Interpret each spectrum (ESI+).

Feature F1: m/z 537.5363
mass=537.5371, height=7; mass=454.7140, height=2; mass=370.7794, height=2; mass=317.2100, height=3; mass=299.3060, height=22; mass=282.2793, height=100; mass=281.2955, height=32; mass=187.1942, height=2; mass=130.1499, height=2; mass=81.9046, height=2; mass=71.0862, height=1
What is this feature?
Peaks explained: 299.3060 C18H39N2O+, 282.2793 C18H36NO+, 281.2955 C18H37N2+. Likely N-[2-(hexadecanoylamino)ethyl]hexadecanamide, CCCCCCCCCCCCCCCC(=O)NCCNC(=O)CCCCCCCCCCCCCCC or a close isomer (C34H68N2O2, [M+H]+). Class: Fatty Acyls. (p = 0.72). RT = 904 s.
Ranked candidates for C34H68N2O2 [M+H]+: N-[2-(hexadecanoylamino)ethyl]hexadecanamide, CCCCCCCCCCCCCCCC(=O)NCCNC(=O)CCCCCCCCCCCCCCC 0.72 | 2-hexyl-N-[2-(2-hexyldecanoylamino)ethyl]decanamide, CCCCCCCCC(CCCCCC)C(=O)NCCNC(=O)C(CCCCCC)CCCCCCCC 0.04 | none of these 0.24

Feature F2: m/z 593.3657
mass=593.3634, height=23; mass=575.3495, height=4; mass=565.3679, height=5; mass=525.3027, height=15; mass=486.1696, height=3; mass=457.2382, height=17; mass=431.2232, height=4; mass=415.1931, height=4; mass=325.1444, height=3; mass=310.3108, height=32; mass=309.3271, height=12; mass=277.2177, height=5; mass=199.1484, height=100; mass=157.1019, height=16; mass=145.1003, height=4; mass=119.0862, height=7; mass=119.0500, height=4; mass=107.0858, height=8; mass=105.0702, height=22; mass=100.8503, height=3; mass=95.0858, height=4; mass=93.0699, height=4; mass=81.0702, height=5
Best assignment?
Mass differences fit C5H8 to 525.3027. Small ions: 157.1019 C12H13+, 119.0862 C9H11+, 107.0858 C8H11+, 105.0702 C8H9+, 81.0702 C6H9+. Tentative formulas, best first: C28H53N2O11+ (94% of fragment height). RT = 902 s

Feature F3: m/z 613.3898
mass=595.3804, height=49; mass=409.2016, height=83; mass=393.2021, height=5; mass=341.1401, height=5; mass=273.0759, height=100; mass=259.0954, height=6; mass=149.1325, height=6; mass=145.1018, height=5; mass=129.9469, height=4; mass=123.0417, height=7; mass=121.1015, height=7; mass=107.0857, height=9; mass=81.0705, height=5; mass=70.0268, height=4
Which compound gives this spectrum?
Mass differences fit H2O to 595.3804. Small ions: 149.1325 C11H17+, 121.1015 C9H13+, 107.0857 C8H11+. RT = 906 s

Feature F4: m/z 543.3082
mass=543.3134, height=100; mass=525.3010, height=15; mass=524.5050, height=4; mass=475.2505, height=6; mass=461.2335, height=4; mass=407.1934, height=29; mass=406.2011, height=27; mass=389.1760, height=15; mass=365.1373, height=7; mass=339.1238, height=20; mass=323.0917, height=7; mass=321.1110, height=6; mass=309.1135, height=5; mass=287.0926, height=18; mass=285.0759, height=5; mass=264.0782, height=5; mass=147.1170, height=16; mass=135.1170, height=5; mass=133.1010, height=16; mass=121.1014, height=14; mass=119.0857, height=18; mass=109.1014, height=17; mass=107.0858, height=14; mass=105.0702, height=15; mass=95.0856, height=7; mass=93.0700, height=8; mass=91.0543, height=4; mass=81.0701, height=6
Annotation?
Small ions: 147.1170 C11H15+, 133.1010 C10H13+, 121.1014 C9H13+, 119.0857 C9H11+, 109.1014 C8H13+, 107.0858 C8H11+, 105.0702 C8H9+, 93.0700 C7H9+. Tentative formulas, best first: C27H47N2O7S+ (93% of fragment height). RT = 859 s

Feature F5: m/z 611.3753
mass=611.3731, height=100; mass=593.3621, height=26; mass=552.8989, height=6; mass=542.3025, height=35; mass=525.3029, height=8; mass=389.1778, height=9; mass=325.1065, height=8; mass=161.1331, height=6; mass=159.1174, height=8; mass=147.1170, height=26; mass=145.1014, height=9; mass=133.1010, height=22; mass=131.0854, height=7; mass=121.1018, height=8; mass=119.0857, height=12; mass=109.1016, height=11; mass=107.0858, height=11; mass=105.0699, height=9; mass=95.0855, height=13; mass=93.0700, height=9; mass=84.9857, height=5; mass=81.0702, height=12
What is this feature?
Small ions: 147.1170 C11H15+, 145.1014 C11H13+, 133.1010 C10H13+, 119.0857 C9H11+, 109.1016 C8H13+, 107.0858 C8H11+, 95.0855 C7H11+, 81.0702 C6H9+. Tentative formulas, best first: C40H51O5+ (92% of fragment height). If right, neutral C40H50O5, [M+H]+. RT = 894 s

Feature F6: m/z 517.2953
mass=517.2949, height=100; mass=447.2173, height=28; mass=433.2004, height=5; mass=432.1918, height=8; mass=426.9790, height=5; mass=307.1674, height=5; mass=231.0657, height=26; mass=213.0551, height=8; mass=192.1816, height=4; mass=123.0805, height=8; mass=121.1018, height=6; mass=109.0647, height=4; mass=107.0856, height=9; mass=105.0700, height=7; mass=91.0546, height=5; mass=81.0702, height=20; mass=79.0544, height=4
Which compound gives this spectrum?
Tentative formulas, best first: C33H41O5+ (86% of fragment height); C26H46O8P+ (91% of fragment height). Assuming C33H41O5+: main product ions: 447.2173 C28H31O5+, 231.0657 C13H11O4+, 81.0702 C6H9+. RT = 861 s

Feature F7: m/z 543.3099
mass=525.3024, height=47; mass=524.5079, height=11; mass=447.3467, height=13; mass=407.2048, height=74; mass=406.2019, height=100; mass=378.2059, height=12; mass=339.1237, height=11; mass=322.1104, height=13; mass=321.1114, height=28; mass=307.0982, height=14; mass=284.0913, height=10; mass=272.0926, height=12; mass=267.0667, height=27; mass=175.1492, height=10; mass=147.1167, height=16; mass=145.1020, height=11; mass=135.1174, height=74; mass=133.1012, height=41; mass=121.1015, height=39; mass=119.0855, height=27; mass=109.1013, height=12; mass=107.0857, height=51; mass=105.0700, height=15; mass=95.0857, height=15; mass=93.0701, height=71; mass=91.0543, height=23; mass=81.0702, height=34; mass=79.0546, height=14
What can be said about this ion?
Small ions: 135.1174 C10H15+, 133.1012 C10H13+, 121.1015 C9H13+, 119.0855 C9H11+, 107.0857 C8H11+, 93.0701 C7H9+, 91.0543 C7H7+, 81.0702 C6H9+. Often a marker: 91.0543 (benzyl or tropylium); isomers are possible. RT = 861 s

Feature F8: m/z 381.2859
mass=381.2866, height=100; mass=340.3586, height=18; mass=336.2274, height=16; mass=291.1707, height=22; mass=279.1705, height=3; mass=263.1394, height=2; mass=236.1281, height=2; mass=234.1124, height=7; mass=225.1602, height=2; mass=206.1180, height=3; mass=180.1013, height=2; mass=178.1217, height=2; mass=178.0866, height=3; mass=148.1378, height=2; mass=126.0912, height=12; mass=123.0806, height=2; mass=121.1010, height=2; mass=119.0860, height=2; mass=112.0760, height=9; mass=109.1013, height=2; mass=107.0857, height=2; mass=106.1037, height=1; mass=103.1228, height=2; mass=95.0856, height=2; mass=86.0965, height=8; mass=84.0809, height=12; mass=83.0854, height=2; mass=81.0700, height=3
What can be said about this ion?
Mass differences fit C2H7N to 336.2274. Best ion formula, uncertain: C20H37N4O3+. A better scan would help confirm this. (p = 0.75). RT = 864 s

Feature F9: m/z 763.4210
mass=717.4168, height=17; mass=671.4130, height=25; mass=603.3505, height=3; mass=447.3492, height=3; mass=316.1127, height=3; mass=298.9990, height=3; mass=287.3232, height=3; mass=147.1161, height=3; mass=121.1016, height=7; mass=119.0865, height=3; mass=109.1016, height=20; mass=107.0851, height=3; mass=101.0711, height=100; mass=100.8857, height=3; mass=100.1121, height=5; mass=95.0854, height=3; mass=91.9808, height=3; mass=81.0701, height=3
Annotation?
Mass differences fit CH2O2 to 717.4168. Small ions: 121.1016 C9H13+, 109.1016 C8H13+, 101.0711 C4H9N2O+. RT = 873 s

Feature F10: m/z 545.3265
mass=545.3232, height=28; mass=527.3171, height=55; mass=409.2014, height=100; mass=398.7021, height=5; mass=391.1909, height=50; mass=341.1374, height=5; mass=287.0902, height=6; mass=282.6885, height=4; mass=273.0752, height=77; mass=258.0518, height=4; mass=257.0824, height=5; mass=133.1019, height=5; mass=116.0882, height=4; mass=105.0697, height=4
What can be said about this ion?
Mass differences fit H2O to 527.3171. Small ions: 133.1019 C10H13+. Tentative formulas, best first: C35H45O5+ (84% of fragment height). RT = 882 s

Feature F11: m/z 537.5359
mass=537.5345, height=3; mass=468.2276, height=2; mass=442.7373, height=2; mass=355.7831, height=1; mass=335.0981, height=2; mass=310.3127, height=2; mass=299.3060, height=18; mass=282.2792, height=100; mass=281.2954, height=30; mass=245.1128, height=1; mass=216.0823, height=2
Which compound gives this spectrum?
Likely N-[2-(hexadecanoylamino)ethyl]hexadecanamide, CCCCCCCCCCCCCCCC(=O)NCCNC(=O)CCCCCCCCCCCCCCC or a close isomer (C34H68N2O2, [M+H]+). Class: Fatty Acyls. (p = 0.73). RT = 887 s.
Ranked candidates for C34H68N2O2 [M+H]+: N-[2-(hexadecanoylamino)ethyl]hexadecanamide, CCCCCCCCCCCCCCCC(=O)NCCNC(=O)CCCCCCCCCCCCCCC 0.73 | 2-hexyl-N-[2-(2-hexyldecanoylamino)ethyl]decanamide, CCCCCCCCC(CCCCCC)C(=O)NCCNC(=O)C(CCCCCC)CCCCCCCC 0.04 | none of these 0.23

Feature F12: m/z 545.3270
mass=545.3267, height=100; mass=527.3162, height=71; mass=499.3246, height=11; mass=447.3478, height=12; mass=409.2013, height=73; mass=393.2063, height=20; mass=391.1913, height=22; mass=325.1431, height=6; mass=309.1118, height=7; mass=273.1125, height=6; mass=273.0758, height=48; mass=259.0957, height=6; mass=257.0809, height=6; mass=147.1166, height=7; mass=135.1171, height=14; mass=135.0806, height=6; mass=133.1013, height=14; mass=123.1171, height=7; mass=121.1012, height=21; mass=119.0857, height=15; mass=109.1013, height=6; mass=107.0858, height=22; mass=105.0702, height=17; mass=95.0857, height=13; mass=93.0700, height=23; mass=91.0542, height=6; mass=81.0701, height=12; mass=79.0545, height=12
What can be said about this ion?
Mass differences fit H2O to 527.3162. Best ion formula, uncertain: C35H45O5+. (p = 0.54). RT = 858 s

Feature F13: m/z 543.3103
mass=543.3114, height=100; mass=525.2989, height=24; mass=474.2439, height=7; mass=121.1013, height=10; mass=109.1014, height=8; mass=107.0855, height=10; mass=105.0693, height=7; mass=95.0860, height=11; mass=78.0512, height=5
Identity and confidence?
Mass differences fit H2O to 525.2989. Small ions: 121.1013 C9H13+, 109.1014 C8H13+, 107.0855 C8H11+, 105.0693 C8H9+, 95.0860 C7H11+. Tentative formulas, best first: C27H47N2O7S+ (91% of fragment height). If right, neutral C27H46N2O7S, [M+H]+. RT = 870 s

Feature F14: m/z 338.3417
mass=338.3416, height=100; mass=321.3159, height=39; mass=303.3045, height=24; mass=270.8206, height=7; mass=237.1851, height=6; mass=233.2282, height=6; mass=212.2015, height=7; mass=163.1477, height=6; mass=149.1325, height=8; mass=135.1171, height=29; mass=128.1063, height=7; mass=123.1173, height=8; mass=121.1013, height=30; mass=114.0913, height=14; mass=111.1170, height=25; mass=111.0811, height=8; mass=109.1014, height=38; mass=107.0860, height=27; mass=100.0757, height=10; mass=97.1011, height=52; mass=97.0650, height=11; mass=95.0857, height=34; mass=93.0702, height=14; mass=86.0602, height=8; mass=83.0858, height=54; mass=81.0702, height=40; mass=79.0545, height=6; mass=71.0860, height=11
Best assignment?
Mass differences fit NH3 to 321.3159, H2O + NH3 to 303.3045. Likely formula C22H43NO ([M+H]+, ion C22H44NO+). Class: Fatty Acyls. (p = 0.95). RT = 867 s

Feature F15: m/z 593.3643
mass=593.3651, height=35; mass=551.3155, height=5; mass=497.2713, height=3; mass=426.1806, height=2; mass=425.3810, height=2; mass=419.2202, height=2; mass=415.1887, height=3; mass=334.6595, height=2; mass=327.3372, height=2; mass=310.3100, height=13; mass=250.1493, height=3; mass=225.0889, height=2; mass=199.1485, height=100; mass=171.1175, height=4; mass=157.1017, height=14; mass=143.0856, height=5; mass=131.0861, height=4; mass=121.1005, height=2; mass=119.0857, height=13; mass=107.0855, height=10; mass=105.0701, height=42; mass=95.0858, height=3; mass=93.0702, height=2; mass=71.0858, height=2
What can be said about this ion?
Small ions: 157.1017 C12H13+, 119.0857 C9H11+, 107.0855 C8H11+, 105.0701 C8H9+. RT = 888 s

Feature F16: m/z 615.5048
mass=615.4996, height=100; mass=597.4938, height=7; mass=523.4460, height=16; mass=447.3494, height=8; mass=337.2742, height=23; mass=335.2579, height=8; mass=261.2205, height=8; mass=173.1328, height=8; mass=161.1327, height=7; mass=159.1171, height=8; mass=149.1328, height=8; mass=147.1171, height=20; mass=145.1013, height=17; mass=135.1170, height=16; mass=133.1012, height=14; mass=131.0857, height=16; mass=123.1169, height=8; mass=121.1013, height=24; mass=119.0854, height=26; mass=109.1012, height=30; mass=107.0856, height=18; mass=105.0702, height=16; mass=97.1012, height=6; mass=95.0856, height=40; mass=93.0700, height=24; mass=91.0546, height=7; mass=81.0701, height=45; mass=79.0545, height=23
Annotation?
Mass differences fit H2O to 597.4938. Small ions: 147.1171 C11H15+, 121.1013 C9H13+, 119.0854 C9H11+, 109.1012 C8H13+, 95.0856 C7H11+, 93.0700 C7H9+, 81.0701 C6H9+, 79.0545 C6H7+. Tentative formulas, best first: C33H67N4O6+ (97% of fragment height). RT = 867 s

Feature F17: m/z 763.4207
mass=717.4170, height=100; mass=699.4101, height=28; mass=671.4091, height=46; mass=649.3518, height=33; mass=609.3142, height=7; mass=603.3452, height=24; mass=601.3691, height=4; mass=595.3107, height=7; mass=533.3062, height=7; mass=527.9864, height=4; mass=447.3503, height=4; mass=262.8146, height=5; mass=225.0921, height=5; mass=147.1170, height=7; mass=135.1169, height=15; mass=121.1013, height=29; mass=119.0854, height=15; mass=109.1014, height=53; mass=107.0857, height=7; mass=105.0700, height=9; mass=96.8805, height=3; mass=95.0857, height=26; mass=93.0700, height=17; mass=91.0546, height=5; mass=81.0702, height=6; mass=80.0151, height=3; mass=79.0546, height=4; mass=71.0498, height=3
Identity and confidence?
Mass differences fit CH2O2 to 717.4170. Small ions: 147.1170 C11H15+, 135.1169 C10H15+, 121.1013 C9H13+, 119.0854 C9H11+, 109.1014 C8H13+, 105.0700 C8H9+, 95.0857 C7H11+, 93.0700 C7H9+. RT = 860 s

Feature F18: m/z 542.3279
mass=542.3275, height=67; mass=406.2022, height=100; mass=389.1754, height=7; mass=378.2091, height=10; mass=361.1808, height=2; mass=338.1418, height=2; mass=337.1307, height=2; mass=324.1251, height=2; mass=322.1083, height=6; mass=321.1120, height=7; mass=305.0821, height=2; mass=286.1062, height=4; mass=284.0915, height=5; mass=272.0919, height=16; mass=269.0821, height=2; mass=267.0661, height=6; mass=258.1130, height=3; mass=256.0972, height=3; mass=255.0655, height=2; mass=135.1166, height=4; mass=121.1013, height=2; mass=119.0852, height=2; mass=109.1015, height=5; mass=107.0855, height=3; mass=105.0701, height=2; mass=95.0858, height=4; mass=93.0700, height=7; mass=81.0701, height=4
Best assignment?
Small ions: 109.1015 C8H13+, 93.0700 C7H9+. RT = 857 s

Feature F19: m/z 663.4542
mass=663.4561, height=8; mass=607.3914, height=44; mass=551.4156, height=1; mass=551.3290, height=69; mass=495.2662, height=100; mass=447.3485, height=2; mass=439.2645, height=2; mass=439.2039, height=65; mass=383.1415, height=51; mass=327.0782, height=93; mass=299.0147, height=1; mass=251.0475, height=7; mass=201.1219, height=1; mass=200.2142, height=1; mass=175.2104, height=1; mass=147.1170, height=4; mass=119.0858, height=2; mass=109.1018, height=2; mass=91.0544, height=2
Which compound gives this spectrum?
Mass differences fit C4H8 to 607.3914. Tentative formulas, best first: C42H64O4P+ (91% of fragment height). If right, neutral C42H63O4P, [M+H]+. RT = 864 s

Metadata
Source given for the study: Solanum lycopersicum
Mass spectrometer: Q Exactive
Study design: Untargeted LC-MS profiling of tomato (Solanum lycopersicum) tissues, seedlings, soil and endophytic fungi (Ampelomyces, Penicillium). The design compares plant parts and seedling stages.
Sample: extract: methanol-water (1:1); method: Scherzo column, positive ESI, Q Exactive; material: soil
Title: Tomato Endophyte Positive Mode
Keywords: Tomato, Endophyte
